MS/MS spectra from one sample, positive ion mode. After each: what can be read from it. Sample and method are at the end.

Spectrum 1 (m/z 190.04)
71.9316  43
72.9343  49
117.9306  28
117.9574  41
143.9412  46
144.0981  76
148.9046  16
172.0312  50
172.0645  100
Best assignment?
Likely inorganic or metal-containing ion. This scan alone may not settle the call. Estimated probability 0.78. Elutes at 2.2 min.

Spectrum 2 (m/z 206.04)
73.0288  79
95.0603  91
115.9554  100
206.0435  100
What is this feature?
Likely inorganic or metal-containing ion. This scan alone may not settle the call. Estimated probability 0.78. Elutes at 2.2 min.

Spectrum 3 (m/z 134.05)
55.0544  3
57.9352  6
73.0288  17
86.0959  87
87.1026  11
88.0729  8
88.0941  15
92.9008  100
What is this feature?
Likely inorganic or metal-containing ion. This scan alone may not settle the call. Estimated probability 0.78. Elutes at 2.2 min.

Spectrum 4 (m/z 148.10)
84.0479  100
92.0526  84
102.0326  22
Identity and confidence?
Likely inorganic or metal-containing ion. This scan alone may not settle the call. Estimated probability 0.78. Elutes at 2.2 min.

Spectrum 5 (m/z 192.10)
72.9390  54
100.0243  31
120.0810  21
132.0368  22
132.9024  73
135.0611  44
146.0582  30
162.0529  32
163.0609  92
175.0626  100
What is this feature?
Likely inorganic or metal-containing ion. This scan alone may not settle the call. Estimated probability 0.78. Elutes at 2.2 min.

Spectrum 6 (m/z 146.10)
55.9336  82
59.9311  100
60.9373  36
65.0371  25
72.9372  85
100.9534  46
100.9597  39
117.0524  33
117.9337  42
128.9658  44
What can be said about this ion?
Likely inorganic or metal-containing ion. Estimated probability 0.80. Elutes at 2.2 min.

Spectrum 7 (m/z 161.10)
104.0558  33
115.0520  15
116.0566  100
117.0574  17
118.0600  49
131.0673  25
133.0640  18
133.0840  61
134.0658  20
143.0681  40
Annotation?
Likely inorganic or metal-containing ion. This scan alone may not settle the call. Estimated probability 0.78. Elutes at 2.2 min.

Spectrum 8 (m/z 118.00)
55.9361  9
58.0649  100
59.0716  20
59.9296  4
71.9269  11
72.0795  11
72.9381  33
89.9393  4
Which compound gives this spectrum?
Likely inorganic or metal-containing ion. Estimated probability 0.80. Elutes at 2.2 min.

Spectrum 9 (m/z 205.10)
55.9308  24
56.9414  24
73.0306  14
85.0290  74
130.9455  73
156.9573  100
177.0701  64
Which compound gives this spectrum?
Likely inorganic or metal-containing ion. This scan alone may not settle the call. Estimated probability 0.78. Elutes at 2.2 min.

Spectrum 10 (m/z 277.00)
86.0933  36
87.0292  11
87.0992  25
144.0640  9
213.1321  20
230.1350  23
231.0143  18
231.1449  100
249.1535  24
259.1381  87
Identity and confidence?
Likely inorganic or metal-containing ion. This scan alone may not settle the call. Estimated probability 0.78. Elutes at 2.2 min.

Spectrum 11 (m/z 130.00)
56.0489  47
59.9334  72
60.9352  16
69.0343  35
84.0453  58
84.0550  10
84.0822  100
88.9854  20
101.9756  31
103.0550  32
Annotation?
Likely inorganic or metal-containing ion. This scan alone may not settle the call. Estimated probability 0.78. Elutes at 2.2 min.

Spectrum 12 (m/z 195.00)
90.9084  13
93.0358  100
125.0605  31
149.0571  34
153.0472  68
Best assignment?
Likely inorganic or metal-containing ion. This scan alone may not settle the call. Estimated probability 0.78. Elutes at 2.2 min.

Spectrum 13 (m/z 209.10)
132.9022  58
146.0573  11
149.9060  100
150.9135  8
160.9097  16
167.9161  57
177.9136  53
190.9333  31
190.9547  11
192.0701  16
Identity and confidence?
Likely inorganic or metal-containing ion. Estimated probability 0.80. Elutes at 2.2 min.

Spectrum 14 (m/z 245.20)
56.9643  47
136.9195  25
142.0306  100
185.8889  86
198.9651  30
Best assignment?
Likely inorganic or metal-containing ion. This scan alone may not settle the call. Estimated probability 0.78. Elutes at 2.2 min.

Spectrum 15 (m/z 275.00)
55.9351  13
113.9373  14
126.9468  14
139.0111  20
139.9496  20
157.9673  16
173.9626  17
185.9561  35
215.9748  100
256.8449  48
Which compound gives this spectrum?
Likely inorganic or metal-containing ion. This scan alone may not settle the call. Estimated probability 0.78. Elutes at 2.2 min.

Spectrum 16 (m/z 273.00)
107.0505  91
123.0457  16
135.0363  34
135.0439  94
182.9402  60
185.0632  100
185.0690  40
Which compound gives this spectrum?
Likely inorganic or metal-containing ion. This scan alone may not settle the call. Estimated probability 0.78. Elutes at 2.2 min.

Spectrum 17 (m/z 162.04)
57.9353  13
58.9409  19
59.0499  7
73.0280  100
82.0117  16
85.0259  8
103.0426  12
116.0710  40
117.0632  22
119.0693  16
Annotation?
Low-mass fragments fit 73.0280 C3H5O2+. Elutes at 2.2 min.

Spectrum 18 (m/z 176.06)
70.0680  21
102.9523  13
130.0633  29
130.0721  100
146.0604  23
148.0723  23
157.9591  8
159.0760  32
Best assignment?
Likely inorganic or metal-containing ion. This scan alone may not settle the call. Estimated probability 0.78. Elutes at 2.3 min.

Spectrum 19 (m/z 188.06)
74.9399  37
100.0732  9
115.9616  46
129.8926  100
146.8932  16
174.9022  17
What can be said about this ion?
Likely inorganic or metal-containing ion. This scan alone may not settle the call. Estimated probability 0.78. Elutes at 2.3 min.

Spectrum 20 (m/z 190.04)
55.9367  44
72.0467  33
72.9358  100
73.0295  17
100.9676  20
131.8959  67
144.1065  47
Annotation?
Likely inorganic or metal-containing ion. This scan alone may not settle the call. Estimated probability 0.78. Elutes at 2.3 min.

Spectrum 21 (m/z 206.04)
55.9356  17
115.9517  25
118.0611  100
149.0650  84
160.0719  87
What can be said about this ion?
Likely inorganic or metal-containing ion. This scan alone may not settle the call. Estimated probability 0.78. Elutes at 2.3 min.

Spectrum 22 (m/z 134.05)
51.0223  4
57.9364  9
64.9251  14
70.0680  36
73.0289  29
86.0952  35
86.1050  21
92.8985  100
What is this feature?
Likely inorganic or metal-containing ion. This scan alone may not settle the call. Estimated probability 0.78. Elutes at 2.3 min.

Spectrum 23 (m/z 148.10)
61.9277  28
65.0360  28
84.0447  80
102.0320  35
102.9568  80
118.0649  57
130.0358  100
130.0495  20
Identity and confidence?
Likely inorganic or metal-containing ion. This scan alone may not settle the call. Estimated probability 0.78. Elutes at 2.3 min.

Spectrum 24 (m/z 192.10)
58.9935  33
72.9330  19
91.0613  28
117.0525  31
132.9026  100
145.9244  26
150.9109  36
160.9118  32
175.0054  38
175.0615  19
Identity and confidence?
Likely inorganic or metal-containing ion. This scan alone may not settle the call. Estimated probability 0.78. Elutes at 2.3 min.

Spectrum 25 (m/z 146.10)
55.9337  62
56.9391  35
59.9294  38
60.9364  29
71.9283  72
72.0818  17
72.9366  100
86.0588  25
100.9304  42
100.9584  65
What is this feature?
Likely inorganic or metal-containing ion. Estimated probability 0.80. Elutes at 2.3 min.

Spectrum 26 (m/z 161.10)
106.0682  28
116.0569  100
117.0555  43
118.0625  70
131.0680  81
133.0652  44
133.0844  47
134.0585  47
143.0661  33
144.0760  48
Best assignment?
Likely inorganic or metal-containing ion. This scan alone may not settle the call. Estimated probability 0.78. Elutes at 2.3 min.

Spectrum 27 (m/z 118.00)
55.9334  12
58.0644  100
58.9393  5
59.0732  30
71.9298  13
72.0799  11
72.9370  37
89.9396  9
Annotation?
Likely inorganic or metal-containing ion. Estimated probability 0.80. Elutes at 2.3 min.

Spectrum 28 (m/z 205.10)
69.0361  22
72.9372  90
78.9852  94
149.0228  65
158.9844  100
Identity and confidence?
Likely inorganic or metal-containing ion. This scan alone may not settle the call. Estimated probability 0.78. Elutes at 2.3 min.

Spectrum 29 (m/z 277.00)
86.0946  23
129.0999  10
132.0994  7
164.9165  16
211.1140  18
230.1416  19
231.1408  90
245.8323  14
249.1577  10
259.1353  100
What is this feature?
Likely inorganic or metal-containing ion. This scan alone may not settle the call. Estimated probability 0.78. Elutes at 2.3 min.

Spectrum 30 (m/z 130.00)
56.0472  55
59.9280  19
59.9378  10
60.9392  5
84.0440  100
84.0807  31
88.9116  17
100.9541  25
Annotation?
Likely inorganic or metal-containing ion. This scan alone may not settle the call. Estimated probability 0.78. Elutes at 2.3 min.

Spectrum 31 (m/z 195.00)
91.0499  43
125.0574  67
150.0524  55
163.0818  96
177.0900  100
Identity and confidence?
Likely inorganic or metal-containing ion. This scan alone may not settle the call. Estimated probability 0.78. Elutes at 2.3 min.

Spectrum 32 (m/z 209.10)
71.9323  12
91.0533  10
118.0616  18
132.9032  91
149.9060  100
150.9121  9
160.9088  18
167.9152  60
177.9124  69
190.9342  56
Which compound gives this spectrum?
Likely inorganic or metal-containing ion. Estimated probability 0.80. Elutes at 2.3 min.

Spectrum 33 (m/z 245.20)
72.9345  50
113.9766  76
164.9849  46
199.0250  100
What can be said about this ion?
Likely inorganic or metal-containing ion. This scan alone may not settle the call. Estimated probability 0.78. Elutes at 2.3 min.

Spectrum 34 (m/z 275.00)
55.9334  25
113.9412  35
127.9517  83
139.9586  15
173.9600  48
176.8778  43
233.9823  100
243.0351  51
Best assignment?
Likely inorganic or metal-containing ion. This scan alone may not settle the call. Estimated probability 0.78. Elutes at 2.3 min.

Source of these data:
Species: Mus musculus
MS platform: ABI Sciex 5600 TripleTOF
Run details: treatment: none (chow diet); genotype: Ahr heterozygous (Ahr+/-); material: serum; chromatography: Reversed phase; ACQUITY UPLC BEH C18 (100 x 2.1mm,1.7um)
Dataset: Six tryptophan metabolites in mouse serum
